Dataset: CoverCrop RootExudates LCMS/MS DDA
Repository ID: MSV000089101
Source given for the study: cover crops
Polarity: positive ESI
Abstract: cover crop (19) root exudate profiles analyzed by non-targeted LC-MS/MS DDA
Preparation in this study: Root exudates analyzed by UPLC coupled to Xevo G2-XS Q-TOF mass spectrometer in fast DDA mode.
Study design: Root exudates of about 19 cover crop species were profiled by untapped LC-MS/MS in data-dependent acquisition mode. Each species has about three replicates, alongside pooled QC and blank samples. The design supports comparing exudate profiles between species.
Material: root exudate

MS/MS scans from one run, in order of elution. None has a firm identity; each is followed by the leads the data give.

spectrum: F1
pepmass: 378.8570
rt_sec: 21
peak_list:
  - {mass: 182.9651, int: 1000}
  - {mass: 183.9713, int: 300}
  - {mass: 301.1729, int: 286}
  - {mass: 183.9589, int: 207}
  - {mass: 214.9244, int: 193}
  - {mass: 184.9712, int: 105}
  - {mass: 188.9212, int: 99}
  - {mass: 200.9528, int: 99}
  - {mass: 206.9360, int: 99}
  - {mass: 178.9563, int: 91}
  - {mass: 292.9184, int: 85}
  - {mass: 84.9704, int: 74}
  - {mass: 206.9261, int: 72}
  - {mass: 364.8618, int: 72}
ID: Reads as inorganic or metal-containing ion. (p = 0.65)

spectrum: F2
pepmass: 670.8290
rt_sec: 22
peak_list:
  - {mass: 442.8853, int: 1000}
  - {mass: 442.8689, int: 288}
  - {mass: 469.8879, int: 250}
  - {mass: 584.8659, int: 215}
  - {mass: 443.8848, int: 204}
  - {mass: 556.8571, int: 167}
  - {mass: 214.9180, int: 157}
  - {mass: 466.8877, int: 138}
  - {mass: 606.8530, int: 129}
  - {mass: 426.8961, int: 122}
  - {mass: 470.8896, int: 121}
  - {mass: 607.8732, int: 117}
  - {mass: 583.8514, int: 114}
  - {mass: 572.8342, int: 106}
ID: Reads as inorganic or metal-containing ion. (p = 0.65)

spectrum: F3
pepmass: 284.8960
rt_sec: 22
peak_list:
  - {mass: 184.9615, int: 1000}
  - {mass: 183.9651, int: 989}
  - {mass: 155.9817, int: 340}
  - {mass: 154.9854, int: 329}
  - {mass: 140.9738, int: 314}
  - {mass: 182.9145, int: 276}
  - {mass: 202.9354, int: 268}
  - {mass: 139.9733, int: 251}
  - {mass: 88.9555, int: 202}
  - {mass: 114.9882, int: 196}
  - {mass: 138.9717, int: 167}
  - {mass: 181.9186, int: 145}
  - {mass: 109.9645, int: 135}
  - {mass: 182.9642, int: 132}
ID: Reads as inorganic or metal-containing ion. (p = 0.80)

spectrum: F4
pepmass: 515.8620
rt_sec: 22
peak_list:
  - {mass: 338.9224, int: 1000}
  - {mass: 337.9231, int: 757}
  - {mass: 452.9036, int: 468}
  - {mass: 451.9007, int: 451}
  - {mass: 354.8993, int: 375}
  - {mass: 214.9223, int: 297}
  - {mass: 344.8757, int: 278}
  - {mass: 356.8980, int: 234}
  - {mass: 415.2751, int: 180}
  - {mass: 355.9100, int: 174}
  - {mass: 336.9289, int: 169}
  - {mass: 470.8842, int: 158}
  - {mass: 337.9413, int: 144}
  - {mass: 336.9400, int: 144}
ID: Reads as inorganic or metal-containing ion. (p = 0.80)

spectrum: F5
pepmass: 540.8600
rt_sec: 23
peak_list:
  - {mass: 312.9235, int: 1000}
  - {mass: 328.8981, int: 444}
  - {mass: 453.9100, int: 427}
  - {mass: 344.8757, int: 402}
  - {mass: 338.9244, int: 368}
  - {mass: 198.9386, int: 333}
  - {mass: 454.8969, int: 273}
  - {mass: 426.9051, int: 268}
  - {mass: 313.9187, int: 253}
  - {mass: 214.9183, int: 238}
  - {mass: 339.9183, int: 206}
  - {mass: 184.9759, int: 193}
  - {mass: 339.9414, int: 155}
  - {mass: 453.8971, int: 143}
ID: Reads as inorganic or metal-containing ion. (p = 0.65)

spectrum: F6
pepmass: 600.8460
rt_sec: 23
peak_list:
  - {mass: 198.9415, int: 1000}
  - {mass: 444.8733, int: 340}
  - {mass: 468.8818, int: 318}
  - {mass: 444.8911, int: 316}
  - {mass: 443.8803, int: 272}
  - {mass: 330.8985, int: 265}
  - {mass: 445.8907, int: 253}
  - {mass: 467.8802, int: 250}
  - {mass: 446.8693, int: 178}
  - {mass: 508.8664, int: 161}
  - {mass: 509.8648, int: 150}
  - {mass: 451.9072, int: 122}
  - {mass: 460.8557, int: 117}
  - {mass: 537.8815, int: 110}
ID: Reads as inorganic or metal-containing ion. (p = 0.65)

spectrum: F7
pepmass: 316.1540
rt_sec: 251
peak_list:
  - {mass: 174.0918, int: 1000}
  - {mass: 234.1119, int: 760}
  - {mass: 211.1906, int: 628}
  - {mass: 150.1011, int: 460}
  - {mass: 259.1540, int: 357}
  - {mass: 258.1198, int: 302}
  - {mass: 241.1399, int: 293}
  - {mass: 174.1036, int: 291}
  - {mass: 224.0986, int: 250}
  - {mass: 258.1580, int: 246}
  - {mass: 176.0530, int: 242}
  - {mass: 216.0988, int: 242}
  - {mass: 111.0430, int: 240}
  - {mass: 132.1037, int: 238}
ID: Ion formula probably C18H22NO4+. Some main peaks are unassigned, so the spectrum may be mixed.

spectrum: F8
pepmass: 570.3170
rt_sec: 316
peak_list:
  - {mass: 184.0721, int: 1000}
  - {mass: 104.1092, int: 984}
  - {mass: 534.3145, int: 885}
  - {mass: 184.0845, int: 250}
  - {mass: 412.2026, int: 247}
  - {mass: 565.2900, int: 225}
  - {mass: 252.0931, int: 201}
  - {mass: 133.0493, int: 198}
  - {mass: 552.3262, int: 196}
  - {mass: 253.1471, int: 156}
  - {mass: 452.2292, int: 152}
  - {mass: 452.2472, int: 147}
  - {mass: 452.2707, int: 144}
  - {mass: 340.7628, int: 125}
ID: Ion formula probably C29H49NO8P+. This scan alone may not settle the call.

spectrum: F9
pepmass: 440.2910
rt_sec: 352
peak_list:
  - {mass: 70.0658, int: 1000, assignment: "C4H8N+"}
  - {mass: 112.1162, int: 541}
  - {mass: 114.0907, int: 535, assignment: "C6H12NO+"}
  - {mass: 207.0656, int: 504}
  - {mass: 112.1084, int: 432}
  - {mass: 149.0218, int: 304}
  - {mass: 112.0852, int: 209}
  - {mass: 207.0766, int: 207, assignment: "C10H11N2O3+"}
  - {mass: 213.2027, int: 177}
  - {mass: 208.0699, int: 156}
  - {mass: 220.9588, int: 140}
  - {mass: 265.2294, int: 132, assignment: "C16H29N2O+"}
  - {mass: 130.0979, int: 124, assignment: "C5H12N3O+"}
  - {mass: 149.0316, int: 123}
ID: Ion formula probably C26H38N3O3+. (p = 0.58).
Structure candidates for C26H37N3O3 [M+H]+, most likely first: MN-25, COc1cccc2c(C(=O)NC3C4(C)CCC(C4)C3(C)C)cn(CCN3CCOCC3)c12: 0.48; none of these: 0.52

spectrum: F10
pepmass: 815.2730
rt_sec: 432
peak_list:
  - {mass: 473.1448, int: 1000, assignment: "C24H25O10+"}
  - {mass: 709.2206, int: 302}
  - {mass: 474.1490, int: 253}
  - {mass: 149.0261, int: 170}
  - {mass: 193.0477, int: 162, assignment: "C10H9O4+"}
  - {mass: 281.1090, int: 82}
  - {mass: 193.0573, int: 70}
  - {mass: 361.2560, int: 69}
  - {mass: 566.2711, int: 69}
  - {mass: 237.0767, int: 60, assignment: "C12H13O5+"}
  - {mass: 518.1769, int: 60}
  - {mass: 149.0177, int: 55}
  - {mass: 710.2051, int: 53}
  - {mass: 281.0966, int: 51, assignment: "C21H13O+"}
ID: Ion C40H47O18+, likely [M+H]+ of C40H46O18; structure open. (p = 0.77).
Structure candidates for C40H46O18 [M+H]+, most likely first: O=C(OCCOCCO)c1ccc(C(=O)OCCOCCOC(=O)c2ccc(C(=O)OCCOCCOC(=O)c3ccc(C(=O)OCCOCCO)cc3)cc2)cc1: 0.18; O=C(OCCOCCO)c1ccccc1C(=O)OCCOCCOC(=O)c1ccccc1C(=O)OCCOCCOC(=O)c1ccccc1C(=O)OCCOCCO (in silico): 0.03; none of these: 0.79

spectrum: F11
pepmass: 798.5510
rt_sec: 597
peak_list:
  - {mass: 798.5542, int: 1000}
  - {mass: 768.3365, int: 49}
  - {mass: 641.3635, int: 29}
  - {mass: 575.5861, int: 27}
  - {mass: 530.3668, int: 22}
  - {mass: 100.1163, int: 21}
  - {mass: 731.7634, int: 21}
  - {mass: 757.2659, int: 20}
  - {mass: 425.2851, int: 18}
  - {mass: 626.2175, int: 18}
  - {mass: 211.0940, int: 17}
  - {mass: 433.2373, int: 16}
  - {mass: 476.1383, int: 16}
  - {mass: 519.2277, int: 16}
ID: Ion formula probably C40H78NO14+. What was isolated is the M+2 isotope of that ion.

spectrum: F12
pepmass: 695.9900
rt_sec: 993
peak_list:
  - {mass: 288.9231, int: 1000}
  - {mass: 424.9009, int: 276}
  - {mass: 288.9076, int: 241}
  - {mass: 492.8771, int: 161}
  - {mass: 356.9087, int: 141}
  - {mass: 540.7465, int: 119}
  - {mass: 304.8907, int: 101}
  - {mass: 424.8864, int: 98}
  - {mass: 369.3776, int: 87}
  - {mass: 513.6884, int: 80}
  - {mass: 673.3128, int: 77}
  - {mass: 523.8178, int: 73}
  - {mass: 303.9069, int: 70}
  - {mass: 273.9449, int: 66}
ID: Reads as inorganic or metal-containing ion. (p = 0.65)

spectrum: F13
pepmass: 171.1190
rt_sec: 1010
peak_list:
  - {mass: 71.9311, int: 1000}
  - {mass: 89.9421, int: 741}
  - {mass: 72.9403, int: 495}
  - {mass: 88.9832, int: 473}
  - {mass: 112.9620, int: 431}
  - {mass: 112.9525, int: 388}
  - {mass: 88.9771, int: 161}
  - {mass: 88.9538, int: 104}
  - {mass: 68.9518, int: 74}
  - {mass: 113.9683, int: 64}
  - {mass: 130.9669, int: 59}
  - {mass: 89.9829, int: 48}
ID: Reads as inorganic or metal-containing ion. (p = 0.80)
